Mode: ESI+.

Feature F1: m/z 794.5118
strong (>30%): 184.0728 [C5H15NO4P+]
medium (5-30%): 185.0807 [C9H13O4+] 542.4846 543.4910 651.5400 725.5523 726.5639 778.5222 780.5882 792.5522 794.5101 [C47H73NO7P+ (precursor)]
weak (<5%): 146.9832 [C4H4O4P+] 181.0812 182.9812 226.0157 666.4860 790.5966 791.5741
ID: A weak lead: PE 42:10, C47H74NO8P, [M+H-H2O]+. Retention time: 872 s.

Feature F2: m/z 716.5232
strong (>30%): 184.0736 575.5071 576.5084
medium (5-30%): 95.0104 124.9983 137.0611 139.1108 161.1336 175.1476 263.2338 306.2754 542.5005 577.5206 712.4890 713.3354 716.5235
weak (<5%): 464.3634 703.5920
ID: Ion formula C39H75NO8P+; adduct and structure open. Retention time: 873 s.

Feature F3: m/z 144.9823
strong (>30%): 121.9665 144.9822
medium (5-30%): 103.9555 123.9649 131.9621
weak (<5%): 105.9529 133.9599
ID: Reads as inorganic or metal-containing ion. Retention time: 874 s.

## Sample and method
Source: Homo sapiens
Acquired on: maXis 4G
Preparation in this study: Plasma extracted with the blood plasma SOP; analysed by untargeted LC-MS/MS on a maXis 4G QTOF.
Clinical group: healthy
Material: blood plasma
Study: Nobel twin study blood plasma
MassIVE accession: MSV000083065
